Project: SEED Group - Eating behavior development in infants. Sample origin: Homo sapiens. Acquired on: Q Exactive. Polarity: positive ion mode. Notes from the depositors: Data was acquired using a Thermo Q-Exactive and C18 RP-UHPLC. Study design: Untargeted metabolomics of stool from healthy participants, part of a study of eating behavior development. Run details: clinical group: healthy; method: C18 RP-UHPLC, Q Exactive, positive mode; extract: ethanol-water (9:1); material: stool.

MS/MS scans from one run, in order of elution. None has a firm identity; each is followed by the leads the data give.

{"SpectrumId": "F1", "Precursor": 289.1740, "Z": "1+", "RtSec": 28, "data": [[60.0560,219],[70.0653,554,"C4H8N+"],[72.0810,262,"C4H10N+"],[84.0808,140,"C5H10N+"],[86.0600,177,"C4H8NO+"],[86.0964,490,"C5H12N+"],[87.0441,129,"C4H7O2+"],[96.0807,125,"C6H10N+"],[98.0599,221,"C5H8NO+"],[100.0756,237,"C5H10NO+"],[112.0760,480,"C6H10NO+"],[112.0872,708],[114.0912,135],[116.0705,403,"C5H10NO2+"],[124.0756,221,"C7H10NO+"],[126.0912,592,"C7H12NO+"],[128.0820,172],[140.1068,773,"C8H14NO+"],[142.0863,220,"C7H12NO2+"],[142.1226,615,"C8H16NO+"],[143.1175,195,"C7H15N2O+"],[158.0926,288],[160.0968,244,"C7H14NO3+"],[164.1182,162],[171.1491,119,"C9H19N2O+"],[172.1527,108],[173.1282,112,"C8H17N2O2+"],[175.1189,933],[184.0966,157,"C9H14NO3+"],[189.0067,155],[207.0175,136],[225.1340,413],[243.1451,373],[253.1541,588,"C13H21N2O3+ (2 H2O lost)"],[271.1642,999,"C13H23N2O4+ (H2O lost)"],[289.1753,580,"precursor"]]}
Interpretation: Likely formula C13H24N2O5 ([M+H]+, ion C13H25N2O5+). A better scan would help confirm this.

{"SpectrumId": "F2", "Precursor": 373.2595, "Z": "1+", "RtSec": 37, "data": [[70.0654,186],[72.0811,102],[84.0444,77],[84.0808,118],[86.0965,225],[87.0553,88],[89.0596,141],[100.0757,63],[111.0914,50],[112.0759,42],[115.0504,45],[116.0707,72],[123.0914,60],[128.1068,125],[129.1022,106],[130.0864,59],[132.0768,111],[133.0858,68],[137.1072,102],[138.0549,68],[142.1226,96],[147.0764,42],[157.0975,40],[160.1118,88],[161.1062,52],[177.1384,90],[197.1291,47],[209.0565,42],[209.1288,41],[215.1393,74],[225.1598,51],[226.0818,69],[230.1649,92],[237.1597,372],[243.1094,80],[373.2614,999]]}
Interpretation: Low-mass fragments fit 160.1118 C11H14N+, 147.0764 C5H11N2O3+, 142.1226 C8H16NO+, 138.0549 C7H8NO2+, 137.1072 C8H13N2+, 130.0864 C6H12NO2+, 129.1022 C6H13N2O+, 123.0914 C7H11N2+, 116.0707 C5H10NO2+, 115.0504 C4H7N2O2+, 112.0759 C6H10NO+, 111.0914 C6H11N2+, 100.0757 C5H10NO+, 89.0596 C4H9O2+, 87.0553 C3H7N2O+, 86.0965 C5H12N+, 84.0808 C5H10N+, 84.0444 C4H6NO+, 72.0811 C4H10N+, 70.0654 C4H8N+.

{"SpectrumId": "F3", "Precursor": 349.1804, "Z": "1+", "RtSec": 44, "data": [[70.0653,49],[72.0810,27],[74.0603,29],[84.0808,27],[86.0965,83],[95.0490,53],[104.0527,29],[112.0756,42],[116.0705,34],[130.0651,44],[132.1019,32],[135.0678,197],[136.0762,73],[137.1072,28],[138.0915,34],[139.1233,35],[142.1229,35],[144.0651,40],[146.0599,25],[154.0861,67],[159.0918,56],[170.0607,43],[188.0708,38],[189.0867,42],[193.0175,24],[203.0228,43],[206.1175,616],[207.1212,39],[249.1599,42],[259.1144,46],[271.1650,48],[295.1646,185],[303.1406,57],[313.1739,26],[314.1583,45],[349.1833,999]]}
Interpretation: Low-mass fragments fit 159.0918 C10H11N2+, 144.0651 C6H10NO3+, 142.1229 C8H16NO+, 139.1233 C8H15N2+, 138.0915 C8H12NO+, 136.0762 C8H10NO+, 132.1019 C6H14NO2+, 130.0651 C9H8N+, 116.0705 C5H10NO2+, 112.0756 C6H10NO+, 95.0490 C6H7O+, 86.0965 C5H12N+, 70.0653 C4H8N+.

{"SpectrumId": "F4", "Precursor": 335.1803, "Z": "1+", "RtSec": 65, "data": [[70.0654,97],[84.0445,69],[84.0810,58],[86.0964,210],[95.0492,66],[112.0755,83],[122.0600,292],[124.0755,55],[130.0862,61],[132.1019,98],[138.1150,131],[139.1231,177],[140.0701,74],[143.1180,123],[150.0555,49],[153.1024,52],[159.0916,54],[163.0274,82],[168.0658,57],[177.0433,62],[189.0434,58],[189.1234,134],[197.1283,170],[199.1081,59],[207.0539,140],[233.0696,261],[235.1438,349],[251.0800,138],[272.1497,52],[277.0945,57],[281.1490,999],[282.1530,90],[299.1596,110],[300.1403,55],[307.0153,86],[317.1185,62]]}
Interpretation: Precursor loses 2 H2O to 299.1596, 3 H2O to 281.1490, C6H10O4 to 189.1234. Low-mass fragments fit 159.0916 C10H11N2+, 153.1024 C8H13N2O+, 143.1180 C7H15N2O+, 139.1231 C8H15N2+, 132.1019 C6H14NO2+, 130.0862 C6H12NO2+, 122.0600 C7H8NO+, 95.0492 C6H7O+, 86.0964 C5H12N+, 84.0810 C5H10N+, 84.0445 C4H6NO+, 70.0654 C4H8N+. Formula candidates: C14H27N2O7+ (74% of fragment height).

{"SpectrumId": "F5", "Precursor": 193.1695, "Z": "1+", "RtSec": 71, "data": [[56.9652,66],[57.0703,164,"C4H9+"],[58.0655,25],[70.0654,42,"C4H8N+"],[71.0857,31,"C5H11+"],[72.0810,43,"C4H10N+"],[83.0493,21],[84.9597,118],[86.0964,75,"C5H12N+"],[87.0441,28],[91.0542,41,"C7H7+"],[98.0600,97],[100.9909,35],[101.0231,30],[102.9700,24],[110.9754,19],[111.0441,21],[119.0013,22],[123.0916,222,"C7H11N2+ (C5H10 lost)"],[128.9859,35],[135.0438,62],[137.1072,690,"C8H13N2+ (C4H8 lost)"],[138.1109,24],[146.9964,75],[148.1121,20],[149.1072,56,"C9H13N2+ (C3H8 lost)"],[152.0706,35],[164.0609,21],[165.0071,67],[174.1127,25],[174.9913,107],[175.0861,37],[175.1214,46],[177.1386,109,"C11H17N2+ (CH4 lost)"],[183.0179,25],[193.1697,999,"precursor"]]}
Interpretation: Likely formula C12H20N2 ([M+H]+, ion C12H21N2+).

{"SpectrumId": "F6", "Precursor": 246.1210, "Z": "1+", "RtSec": 72, "data": [[56.9652,99],[57.0703,37],[60.0812,241,"C3H10N+"],[70.0654,39],[72.0809,37],[84.0808,33],[84.9597,30],[85.0285,999,"C4H5O2+"],[86.0965,220,"C5H12N+"],[101.0231,30],[111.0916,31],[112.9908,54],[115.0065,44],[117.0222,30],[121.0647,49,"C8H9O+"],[122.0680,53,"C4H9N3Na+"],[123.0708,29],[131.0015,71],[133.0171,50],[135.0329,40],[144.0807,55,"C10H10N+"],[144.1017,53,"C7H14NO2+"],[146.0599,134,"C9H8NO+"],[156.0810,27],[173.0485,238],[187.0964,188,"C10H14NNaO+•"],[188.0705,301],[191.0590,51],[200.1027,52],[201.1595,28],[216.1107,232,"C10H15N3NaO+ (CH2O lost)"],[218.9587,48],[219.0185,35],[219.0536,89],[237.0649,51],[246.1205,243,"precursor"]]}
Interpretation: Likely formula C11H17N3O2 ([M+Na]+, ion C11H17N3NaO2+). Another ion of the same compound would help confirm this.

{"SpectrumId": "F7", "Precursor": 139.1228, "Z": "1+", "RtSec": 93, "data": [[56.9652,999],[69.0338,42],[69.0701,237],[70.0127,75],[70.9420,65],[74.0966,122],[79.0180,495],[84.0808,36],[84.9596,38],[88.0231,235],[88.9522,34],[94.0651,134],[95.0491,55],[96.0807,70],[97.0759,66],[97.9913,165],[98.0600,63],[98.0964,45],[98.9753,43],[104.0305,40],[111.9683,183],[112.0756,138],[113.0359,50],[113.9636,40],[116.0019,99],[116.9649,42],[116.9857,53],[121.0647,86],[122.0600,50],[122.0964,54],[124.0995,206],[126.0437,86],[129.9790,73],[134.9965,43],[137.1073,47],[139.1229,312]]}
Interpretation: Likely formula C8H14N2 ([M+H]+, ion C8H15N2+). Much of the strong signal is not assigned to this ion.

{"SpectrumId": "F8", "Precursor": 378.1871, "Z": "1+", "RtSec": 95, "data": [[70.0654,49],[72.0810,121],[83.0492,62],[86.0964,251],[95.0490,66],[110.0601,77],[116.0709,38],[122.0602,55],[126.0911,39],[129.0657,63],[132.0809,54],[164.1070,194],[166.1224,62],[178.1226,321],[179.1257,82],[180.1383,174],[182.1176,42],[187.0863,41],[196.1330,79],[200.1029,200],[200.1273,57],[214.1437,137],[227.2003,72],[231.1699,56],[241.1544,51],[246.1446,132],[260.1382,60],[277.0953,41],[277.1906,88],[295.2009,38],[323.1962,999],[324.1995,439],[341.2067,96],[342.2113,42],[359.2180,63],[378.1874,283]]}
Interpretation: Precursor loses C5H8O4 to 246.1446. Low-mass fragments fit 164.1070 C10H14NO+, 132.0809 C9H10N+, 129.0657 C5H9N2O2+, 122.0602 C7H8NO+, 110.0601 C6H8NO+, 86.0964 C5H12N+, 83.0492 C5H7O+, 72.0810 C4H10N+.

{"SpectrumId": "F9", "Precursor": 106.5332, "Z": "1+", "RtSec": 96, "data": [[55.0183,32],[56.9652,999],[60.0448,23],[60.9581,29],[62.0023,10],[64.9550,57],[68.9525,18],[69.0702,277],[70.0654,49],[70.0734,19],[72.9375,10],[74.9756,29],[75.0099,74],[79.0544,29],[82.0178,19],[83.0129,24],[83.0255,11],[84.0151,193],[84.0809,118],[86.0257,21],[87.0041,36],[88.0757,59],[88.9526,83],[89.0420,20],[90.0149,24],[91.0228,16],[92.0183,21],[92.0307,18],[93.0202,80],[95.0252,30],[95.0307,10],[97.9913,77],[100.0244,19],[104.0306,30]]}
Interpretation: Not annotated.

{"SpectrumId": "F10", "Precursor": 354.2389, "Z": "1+", "RtSec": 107, "data": [[70.0654,168,"C4H8N+"],[72.0810,198,"C4H10N+"],[73.0287,253,"C3H5O2+"],[75.0443,43,"C3H7O2+"],[84.0807,68,"C5H10N+"],[86.0964,77,"C5H12N+"],[87.0440,129,"C4H7O2+"],[88.0757,390,"C4H10NO+"],[88.1117,65,"C5H14N+"],[89.0598,310],[100.0755,181,"C5H10NO+"],[103.0388,145,"C4H7O3+"],[110.0713,224,"C5H8N3+"],[116.0704,158,"C5H10NO2+"],[120.0808,70,"C8H10N+"],[123.0916,65,"C7H11N2+"],[128.1061,48,"C7H14NO+"],[133.0856,176],[137.0234,62,"C7H5O3+"],[137.1073,447,"C8H13N2+"],[138.1151,410],[139.1224,185,"C8H15N2+"],[140.1071,43,"C8H14NO+"],[149.1074,64,"C9H13N2+"],[152.1305,57],[153.1384,44,"C9H17N2+"],[160.0965,143,"C7H14NO3+"],[169.1334,44,"C9H17N2O+"],[191.1175,55,"C11H15N2O+"],[192.1621,130,"C12H20N2+•"],[208.1447,148,"C11H18N3O+"],[209.1419,50,"C12H19NO2+•"],[215.0701,78],[233.0806,70],[339.2157,51,"C17H29N3O4+•"],[354.2390,999,"precursor"]]}
Interpretation: Best ion formula, uncertain: C18H32N3O4+. Another ion of the same compound would help confirm this.

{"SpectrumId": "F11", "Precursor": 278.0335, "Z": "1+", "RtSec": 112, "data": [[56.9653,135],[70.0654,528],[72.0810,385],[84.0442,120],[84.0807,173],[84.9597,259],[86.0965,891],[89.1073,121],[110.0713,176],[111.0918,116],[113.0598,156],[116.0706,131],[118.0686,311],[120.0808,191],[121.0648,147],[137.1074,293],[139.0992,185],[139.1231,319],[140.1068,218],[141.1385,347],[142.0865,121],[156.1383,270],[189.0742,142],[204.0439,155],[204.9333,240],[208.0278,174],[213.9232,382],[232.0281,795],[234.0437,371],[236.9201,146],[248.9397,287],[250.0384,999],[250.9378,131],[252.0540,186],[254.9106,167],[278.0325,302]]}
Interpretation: Precursor loses CO to 250.0384, CO2 to 234.0437, CH2O2 to 232.0281. Low-mass fragments fit 142.0865 C7H12NO2+, 121.0648 C8H9O+, 120.0808 C8H10N+, 116.0706 C5H10NO2+, 113.0598 C6H9O2+, 84.0807 C5H10N+, 84.0442 C4H6NO+, 72.0810 C4H10N+, 70.0654 C4H8N+. Formula candidates: C10H14ClNO4P+ (60% of fragment height).

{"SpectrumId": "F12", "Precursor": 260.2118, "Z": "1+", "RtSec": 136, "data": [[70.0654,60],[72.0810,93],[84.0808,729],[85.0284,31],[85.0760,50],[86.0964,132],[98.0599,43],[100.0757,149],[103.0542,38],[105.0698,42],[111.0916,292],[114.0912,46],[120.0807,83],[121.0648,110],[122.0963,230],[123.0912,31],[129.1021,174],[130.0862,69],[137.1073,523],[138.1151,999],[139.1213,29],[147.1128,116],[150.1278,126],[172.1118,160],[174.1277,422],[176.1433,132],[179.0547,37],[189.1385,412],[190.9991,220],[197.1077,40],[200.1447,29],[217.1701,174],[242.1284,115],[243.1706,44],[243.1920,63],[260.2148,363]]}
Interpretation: Low-mass fragments fit 174.1277 C12H16N+, 172.1118 C12H14N+, 150.1278 C10H16N+, 137.1073 C8H13N2+, 122.0963 C8H12N+, 120.0807 C8H10N+, 111.0916 C6H11N2+, 86.0964 C5H12N+, 85.0760 C4H9N2+, 84.0808 C5H10N+, 72.0810 C4H10N+, 70.0654 C4H8N+. Formula candidates: C16H26N3+ (76% of fragment height).

{"SpectrumId": "F13", "Precursor": 197.1647, "Z": "1+", "RtSec": 137, "data": [[56.9652,150],[69.0702,145,"C5H9+"],[70.0654,180,"C4H8N+"],[72.0810,143,"C4H10N+"],[84.0808,434,"C5H10N+"],[86.0965,499,"C5H12N+"],[96.0807,117,"C6H10N+"],[98.0200,292],[103.0541,127,"C8H7+ (C3H14N2O lost)"],[105.0698,170,"C8H9+ (C3H12N2O lost)"],[107.0253,354],[112.0755,91,"C6H10NO+ (C5H11N lost)"],[120.0807,195,"C8H10N+ (C3H11NO lost)"],[121.0228,494],[123.0916,793,"C7H11N2+ (C4H10O lost)"],[124.0757,961,"C7H10NO+ (C4H11N lost)"],[130.0280,155],[135.0914,93,"C8H11N2+ (C3H10O lost)"],[136.0758,86],[136.1119,81,"C9H14N+ (C2H7NO lost)"],[139.0865,64,"C7H11N2O+ (C4H10 lost)"],[150.0914,89],[152.1070,787,"C9H14NO+ (C2H7N lost)"],[160.0567,61],[161.0647,153],[161.1073,154],[162.1278,64,"C11H16N+ (H2O + NH3 lost)"],[174.9843,123],[175.1191,78],[177.0222,274],[179.1179,999],[180.1022,390],[180.1380,843,"C11H18NO+ (NH3 lost)"],[182.0698,95],[195.0328,148],[197.1647,728,"precursor"]]}
Interpretation: Ion formula C11H21N2O+; adduct and structure open. A better scan would help confirm this.

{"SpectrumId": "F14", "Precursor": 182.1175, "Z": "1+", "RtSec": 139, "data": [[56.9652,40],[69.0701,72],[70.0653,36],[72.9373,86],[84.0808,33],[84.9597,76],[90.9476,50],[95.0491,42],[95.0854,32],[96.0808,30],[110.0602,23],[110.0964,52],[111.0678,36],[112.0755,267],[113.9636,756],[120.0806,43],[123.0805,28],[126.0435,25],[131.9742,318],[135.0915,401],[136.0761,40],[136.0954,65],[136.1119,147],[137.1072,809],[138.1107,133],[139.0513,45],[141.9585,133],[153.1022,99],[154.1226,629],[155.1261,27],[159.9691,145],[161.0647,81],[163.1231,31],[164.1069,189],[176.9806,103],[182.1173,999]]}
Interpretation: Ion formula C10H16NO2+; adduct and structure open. Much of the strong signal is not assigned to this ion.

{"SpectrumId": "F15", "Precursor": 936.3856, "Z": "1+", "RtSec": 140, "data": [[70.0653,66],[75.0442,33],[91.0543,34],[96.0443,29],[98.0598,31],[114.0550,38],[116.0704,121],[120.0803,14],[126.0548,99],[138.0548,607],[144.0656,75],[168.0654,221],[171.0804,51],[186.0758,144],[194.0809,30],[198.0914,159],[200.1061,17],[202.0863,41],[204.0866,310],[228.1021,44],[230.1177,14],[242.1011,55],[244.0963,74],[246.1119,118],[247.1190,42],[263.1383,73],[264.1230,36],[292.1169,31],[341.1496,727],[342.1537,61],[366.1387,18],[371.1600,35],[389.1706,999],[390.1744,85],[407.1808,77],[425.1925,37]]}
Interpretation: Best ion formula, uncertain: C45H62NO20+.

{"SpectrumId": "F16", "Precursor": 339.2027, "Z": "1+", "RtSec": 140, "data": [[70.0654,152,"C4H8N+"],[72.0810,68,"C4H10N+"],[83.0603,38],[84.0809,70,"C5H10N+"],[85.0285,90,"C4H5O2+"],[86.0965,89,"C5H12N+"],[87.0441,63,"C4H7O2+"],[89.0597,72],[95.0603,59,"C5H7N2+"],[101.0596,31],[109.0635,70],[110.0713,31],[111.0555,33],[116.0706,38],[120.0806,45,"C8H10N+"],[123.0915,47,"C7H11N2+"],[129.1022,35],[133.0858,35],[137.1074,53,"C8H13N2+"],[138.1153,62],[139.1230,46,"C8H15N2+"],[145.0495,66,"C6H9O4+"],[162.1026,82,"C9H12N3+"],[163.0864,43,"C9H11N2O+"],[180.1131,999,"C9H14N3O+"],[181.1164,47],[184.0966,59,"C9H14NO3+"],[188.0816,117],[194.1773,30],[226.1187,46,"C10H16N3O3+"],[234.1234,37],[278.1492,34],[281.0987,31],[296.1598,30],[322.1395,460],[339.2022,195,"precursor"]]}
Interpretation: Likely formula C16H26N4O4 ([M+H]+, ion C16H27N4O4+).
